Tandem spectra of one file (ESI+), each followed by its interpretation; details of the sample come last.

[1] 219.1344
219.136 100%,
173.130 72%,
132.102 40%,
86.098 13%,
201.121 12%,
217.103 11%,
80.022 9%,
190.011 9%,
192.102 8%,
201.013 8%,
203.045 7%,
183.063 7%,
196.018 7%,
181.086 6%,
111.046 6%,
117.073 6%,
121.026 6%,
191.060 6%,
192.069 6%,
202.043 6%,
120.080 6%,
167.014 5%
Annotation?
Precursor loses CH2O2 to 173.130. By mass alone: 132.102 C6H14NO2+. RT = 45 s

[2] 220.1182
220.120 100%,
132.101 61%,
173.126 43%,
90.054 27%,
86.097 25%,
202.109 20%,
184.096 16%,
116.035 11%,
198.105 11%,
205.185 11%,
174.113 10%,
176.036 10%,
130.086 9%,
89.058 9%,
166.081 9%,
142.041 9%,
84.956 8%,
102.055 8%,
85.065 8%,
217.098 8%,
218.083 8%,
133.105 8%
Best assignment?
Precursor loses 2 H2O to 184.096, CH2O2 to 174.113. By mass alone: 174.113 C8H16NO3+, 130.086 C6H12NO2+, 102.055 C4H8NO2+, 90.054 C3H8NO2+, 86.097 C5H12N+. Commonly read as 86.097 (leucine or isoleucine immonium), though other structures fit. RT = 49 s

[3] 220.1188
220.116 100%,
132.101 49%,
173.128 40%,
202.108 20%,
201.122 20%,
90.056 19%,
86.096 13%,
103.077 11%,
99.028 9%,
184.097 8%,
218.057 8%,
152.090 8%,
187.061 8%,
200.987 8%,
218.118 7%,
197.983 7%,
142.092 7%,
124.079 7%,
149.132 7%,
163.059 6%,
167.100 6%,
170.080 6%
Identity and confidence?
Precursor loses H2O to 202.108, 2 H2O to 184.097. By mass alone: 86.096 C5H12N+. Commonly read as 86.096 (leucine or isoleucine immonium), though other structures fit. RT = 50 s

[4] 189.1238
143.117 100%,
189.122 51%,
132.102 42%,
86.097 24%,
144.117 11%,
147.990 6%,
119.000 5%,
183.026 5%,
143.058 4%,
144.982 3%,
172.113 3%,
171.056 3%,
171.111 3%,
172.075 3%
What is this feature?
Likely Gly-Leu, CC(C)CC(NC(=O)CN)C(=O)O or a close isomer (C8H16N2O3, [M+H]+). Likely class: Carboxylic acids and derivatives. A better scan would help confirm this. Estimated probability 0.76. RT = 52 s.
Peak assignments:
  189.122: C8H17N2O3+ (precursor)
  143.117: C7H15N2O+ (loss of CH2O2)
  132.102: C6H14NO2+ (loss of C2H3NO)
  86.097: C5H12N+ (loss of C3H5NO3)
Chance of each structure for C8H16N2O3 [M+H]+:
  Gly-Leu, CC(C)CC(NC(=O)CN)C(=O)O, p=0.76
  Gly-Ile, CCC(C)C(NC(=O)CN)C(=O)O, p=0.03
  none of these, p=0.21

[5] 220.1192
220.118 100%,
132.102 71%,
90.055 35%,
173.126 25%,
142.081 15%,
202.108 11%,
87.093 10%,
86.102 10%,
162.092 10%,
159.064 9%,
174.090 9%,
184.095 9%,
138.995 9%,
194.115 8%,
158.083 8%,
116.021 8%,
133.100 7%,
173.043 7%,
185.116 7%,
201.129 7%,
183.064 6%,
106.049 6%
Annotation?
The ion is C9H18NO5+. A better scan would help confirm this. RT = 52 s

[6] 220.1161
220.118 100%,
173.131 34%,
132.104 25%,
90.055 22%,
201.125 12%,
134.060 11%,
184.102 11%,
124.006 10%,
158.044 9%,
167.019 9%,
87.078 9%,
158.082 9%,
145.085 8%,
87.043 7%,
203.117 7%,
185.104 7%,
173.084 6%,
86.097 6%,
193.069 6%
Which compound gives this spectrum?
Best ion formula, uncertain: C12H15N2O2+. What was isolated is the M+1 isotope of that ion. RT = 55 s

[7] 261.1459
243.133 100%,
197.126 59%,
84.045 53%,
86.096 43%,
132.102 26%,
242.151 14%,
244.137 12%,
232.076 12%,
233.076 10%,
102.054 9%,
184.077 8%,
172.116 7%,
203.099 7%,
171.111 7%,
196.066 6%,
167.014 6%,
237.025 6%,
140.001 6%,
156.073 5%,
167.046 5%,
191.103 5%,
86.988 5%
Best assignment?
Ion C11H21N2O5+, likely [M+H]+ of C11H20N2O5; structure open. Likely class: Carboxylic acids and derivatives. A better scan would help confirm this. Estimated probability 0.90. RT = 55 s.
Peak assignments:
  243.133: C11H19N2O4+ (loss of H2O)
  191.103: C7H15N2O4+ (loss of C4H6O)
  132.102: C6H14NO2+ (loss of C5H7NO3)
  102.054: C4H8NO2+ (loss of C7H13NO3)
  86.096: C5H12N+ (loss of C6H9NO5)
  84.045: C4H6NO+ (loss of C7H15NO4)
Chance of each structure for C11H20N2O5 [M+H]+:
  gamma-Glutamylleucine, CC(C)CC(NC(=O)CCC(N)C(=O)O)C(=O)O, p=0.26
  Glu-Leu, CC(C)CC(NC(=O)C(N)CCC(=O)O)C(=O)O, p=0.06
  gamma-Glu-Ile, CCC(C)C(NC(=O)CCC(N)C(=O)O)C(=O)O, p=0.03
  none of these, p=0.65

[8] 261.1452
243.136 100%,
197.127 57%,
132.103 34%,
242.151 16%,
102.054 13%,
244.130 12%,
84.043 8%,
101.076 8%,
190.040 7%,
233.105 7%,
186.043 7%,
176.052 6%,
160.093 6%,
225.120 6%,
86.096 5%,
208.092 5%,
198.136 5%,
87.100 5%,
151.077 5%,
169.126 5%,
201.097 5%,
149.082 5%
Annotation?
The ion is C11H21N2O5+. A better scan would help confirm this. RT = 57 s

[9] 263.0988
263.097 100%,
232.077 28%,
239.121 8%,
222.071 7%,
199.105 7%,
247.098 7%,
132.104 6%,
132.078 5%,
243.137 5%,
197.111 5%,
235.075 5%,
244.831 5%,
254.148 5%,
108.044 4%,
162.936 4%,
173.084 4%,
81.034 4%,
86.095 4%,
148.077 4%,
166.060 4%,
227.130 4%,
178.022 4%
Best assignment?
By mass alone: 108.044 C6H6NO+, 86.095 C5H12N+, 81.034 C5H5O+. RT = 59 s

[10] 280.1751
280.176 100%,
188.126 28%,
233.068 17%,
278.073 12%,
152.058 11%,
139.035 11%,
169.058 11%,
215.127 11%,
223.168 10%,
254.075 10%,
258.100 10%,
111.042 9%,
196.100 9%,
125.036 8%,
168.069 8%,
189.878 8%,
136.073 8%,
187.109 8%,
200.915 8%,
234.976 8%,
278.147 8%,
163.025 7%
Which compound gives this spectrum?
Best ion formula, uncertain: C12H26NO6+. A better scan would help confirm this. RT = 59 s

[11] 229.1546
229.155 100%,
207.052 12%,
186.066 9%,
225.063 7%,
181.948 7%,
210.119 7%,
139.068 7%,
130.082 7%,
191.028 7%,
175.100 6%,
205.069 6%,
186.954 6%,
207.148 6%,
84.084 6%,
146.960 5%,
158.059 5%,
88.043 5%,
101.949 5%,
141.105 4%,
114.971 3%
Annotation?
Best ion formula, uncertain: C11H21N2O3+. A better scan would help confirm this. RT = 64 s

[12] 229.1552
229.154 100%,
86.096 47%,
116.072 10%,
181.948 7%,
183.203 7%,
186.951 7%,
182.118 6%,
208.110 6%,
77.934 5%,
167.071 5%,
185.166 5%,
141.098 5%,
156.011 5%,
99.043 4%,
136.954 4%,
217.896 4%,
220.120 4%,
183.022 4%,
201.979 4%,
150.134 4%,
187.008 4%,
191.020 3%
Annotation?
Ion C11H21N2O3+, likely [M+H]+ of C11H20N2O3; structure open. Likely class: Carboxylic acids and derivatives. A better scan would help confirm this. Estimated probability 0.87. RT = 82 s.
Peak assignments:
  229.154: C11H21N2O3+ (precursor)
  185.166: C10H21N2O+ (loss of CO2)
  182.118: C10H16NO2+ (loss of CH5NO)
  86.096: C5H12N+ (loss of C6H9NO3)
Chance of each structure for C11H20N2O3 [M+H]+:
  H-Ile-Pro-OH, CCC(C)C(N)C(=O)N1CCCC1C(=O)O, p=0.06
  Leucylproline, CC(C)CC(N)C(=O)N1CCCC1C(=O)O, p=0.05
  none of these, p=0.89

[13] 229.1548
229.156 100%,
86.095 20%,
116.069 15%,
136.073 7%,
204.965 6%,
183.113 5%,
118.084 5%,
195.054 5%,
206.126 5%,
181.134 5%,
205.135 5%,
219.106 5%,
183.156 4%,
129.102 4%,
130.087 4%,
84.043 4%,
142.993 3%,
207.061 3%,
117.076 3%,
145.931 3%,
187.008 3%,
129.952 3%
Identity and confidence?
Precursor loses C2H6O to 183.113. By mass alone: 130.087 C6H12NO2+. RT = 86 s

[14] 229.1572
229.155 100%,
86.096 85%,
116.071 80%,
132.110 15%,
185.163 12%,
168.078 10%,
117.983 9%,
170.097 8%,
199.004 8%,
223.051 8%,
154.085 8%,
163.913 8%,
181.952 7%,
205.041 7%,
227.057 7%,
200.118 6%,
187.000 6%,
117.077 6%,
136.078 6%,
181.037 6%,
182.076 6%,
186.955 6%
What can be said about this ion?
By mass alone: 170.097 C12H12N+, 116.071 C5H10NO2+. RT = 93 s

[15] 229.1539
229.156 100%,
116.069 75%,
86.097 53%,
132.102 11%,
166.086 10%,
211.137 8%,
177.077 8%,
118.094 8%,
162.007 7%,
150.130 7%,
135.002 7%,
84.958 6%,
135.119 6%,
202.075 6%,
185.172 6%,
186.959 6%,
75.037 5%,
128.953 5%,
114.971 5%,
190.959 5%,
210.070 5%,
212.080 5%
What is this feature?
By mass alone: 132.102 C6H14NO2+, 116.069 C5H10NO2+, 86.097 C5H12N+. Commonly read as 86.097 (leucine or isoleucine immonium), though other structures fit. Tentative formulas, best first: C11H21N2O3+ (score 0.19, explains 36%). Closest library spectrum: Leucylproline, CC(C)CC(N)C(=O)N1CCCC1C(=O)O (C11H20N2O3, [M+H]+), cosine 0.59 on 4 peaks; too weak to name it. RT = 94 s

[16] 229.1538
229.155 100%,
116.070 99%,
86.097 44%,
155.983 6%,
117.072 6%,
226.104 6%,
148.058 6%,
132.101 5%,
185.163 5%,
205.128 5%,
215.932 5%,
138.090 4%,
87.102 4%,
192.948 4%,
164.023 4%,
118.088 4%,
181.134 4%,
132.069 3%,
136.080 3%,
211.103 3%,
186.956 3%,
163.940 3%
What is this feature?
Ion C11H21N2O3+, likely [M+H]+ of C11H20N2O3; structure open. Likely class: Carboxylic acids and derivatives. A better scan would help confirm this. Estimated probability 0.93. RT = 94 s.
Peak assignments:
  229.155: C11H21N2O3+ (precursor)
  138.090: C8H12NO+ (loss of C3H9NO2)
  132.101: C6H14NO2+ (loss of C5H7NO)
  116.070: C5H10NO2+ (loss of C6H11NO)
  86.097: C5H12N+ (loss of C6H9NO3)
Chance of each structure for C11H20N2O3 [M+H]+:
  H-Ile-Pro-OH, CCC(C)C(N)C(=O)N1CCCC1C(=O)O, p=0.17
  Leucylproline, CC(C)CC(N)C(=O)N1CCCC1C(=O)O, p=0.13
  none of these, p=0.70

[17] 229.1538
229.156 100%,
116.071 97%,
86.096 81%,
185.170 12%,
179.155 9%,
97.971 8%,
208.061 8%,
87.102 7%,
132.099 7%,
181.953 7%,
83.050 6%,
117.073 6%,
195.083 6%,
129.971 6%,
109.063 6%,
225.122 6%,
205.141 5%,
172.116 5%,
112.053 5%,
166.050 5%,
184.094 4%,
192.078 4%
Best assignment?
Ion C11H21N2O3+, likely [M+H]+ of C11H20N2O3; structure open. Likely class: Carboxylic acids and derivatives. A better scan would help confirm this. Estimated probability 0.93. RT = 95 s.
Peak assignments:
  229.156: C11H21N2O3+ (precursor)
  116.071: C5H10NO2+ (loss of C6H11NO)
  86.096: C5H12N+ (loss of C6H9NO3)
  83.050: C5H7O+ (loss of C6H14N2O2)
Chance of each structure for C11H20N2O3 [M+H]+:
  H-Ile-Pro-OH, CCC(C)C(N)C(=O)N1CCCC1C(=O)O, p=0.09
  Leucylproline, CC(C)CC(N)C(=O)N1CCCC1C(=O)O, p=0.07
  none of these, p=0.84

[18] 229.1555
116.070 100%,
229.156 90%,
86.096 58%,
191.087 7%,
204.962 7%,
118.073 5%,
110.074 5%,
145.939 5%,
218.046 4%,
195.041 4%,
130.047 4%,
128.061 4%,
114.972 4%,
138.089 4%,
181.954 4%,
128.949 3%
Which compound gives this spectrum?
Ion C11H21N2O3+, likely [M+H]+ of C11H20N2O3; structure open. Likely class: Carboxylic acids and derivatives. Estimated probability 0.85. RT = 97 s.
Peak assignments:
  229.156: C11H21N2O3+ (precursor)
  116.070: C5H10NO2+ (loss of C6H11NO)
  86.096: C5H12N+ (loss of C6H9NO3)
Chance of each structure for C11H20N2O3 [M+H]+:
  H-Ile-Pro-OH, CCC(C)C(N)C(=O)N1CCCC1C(=O)O, p=0.35
  Leucylproline, CC(C)CC(N)C(=O)N1CCCC1C(=O)O, p=0.10
  none of these, p=0.55

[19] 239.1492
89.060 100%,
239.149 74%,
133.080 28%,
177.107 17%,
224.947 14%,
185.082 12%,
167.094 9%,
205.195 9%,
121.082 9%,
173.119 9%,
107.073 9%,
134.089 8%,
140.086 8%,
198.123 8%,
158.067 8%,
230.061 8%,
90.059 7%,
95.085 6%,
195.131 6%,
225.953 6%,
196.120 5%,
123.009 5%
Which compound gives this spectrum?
Ion C10H23O6+, likely [M+H]+ of C10H22O6; structure open. A better scan would help confirm this. Estimated probability 0.88. RT = 103 s.
Peak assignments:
  239.149: C10H23O6+ (precursor)
  95.085: C7H11+ (loss of C3H12O6)
  89.060: C4H9O2+ (loss of C6H14O4)
Chance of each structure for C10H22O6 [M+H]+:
  pentaethylene glycol, OCCOCCOCCOCCOCCO, p=0.38
  none of these, p=0.62

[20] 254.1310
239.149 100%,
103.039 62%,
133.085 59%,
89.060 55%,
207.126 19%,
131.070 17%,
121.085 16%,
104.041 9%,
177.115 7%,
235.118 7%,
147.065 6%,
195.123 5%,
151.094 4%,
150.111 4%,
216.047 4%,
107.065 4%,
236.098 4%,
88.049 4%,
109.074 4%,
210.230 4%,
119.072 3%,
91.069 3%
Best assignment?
No confident match or formula. RT = 106 s

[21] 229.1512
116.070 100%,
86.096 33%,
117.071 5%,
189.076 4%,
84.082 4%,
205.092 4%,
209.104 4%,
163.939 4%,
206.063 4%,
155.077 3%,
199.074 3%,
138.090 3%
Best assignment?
By mass alone: 86.096 C5H12N+. Commonly read as 86.096 (leucine or isoleucine immonium), though other structures fit. RT = 108 s

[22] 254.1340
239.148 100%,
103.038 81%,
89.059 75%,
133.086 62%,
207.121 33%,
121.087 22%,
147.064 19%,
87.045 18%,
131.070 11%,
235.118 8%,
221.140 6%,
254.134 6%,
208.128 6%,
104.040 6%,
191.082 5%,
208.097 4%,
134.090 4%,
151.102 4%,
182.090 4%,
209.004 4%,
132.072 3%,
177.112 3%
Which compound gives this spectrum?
Likely magnesium adduct ion: MgC8H21N3O3Na+. Estimated probability 0.52. RT = 109 s

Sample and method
Sample origin: Homo sapiens
Acquired on: maXis
Study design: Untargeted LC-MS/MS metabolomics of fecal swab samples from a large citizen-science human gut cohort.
Material: feces
Extract: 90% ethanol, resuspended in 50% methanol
Clinical group: unhealthy (not otherwise specified)
Project: AmericanGut3K dataset
Keywords: Fecal
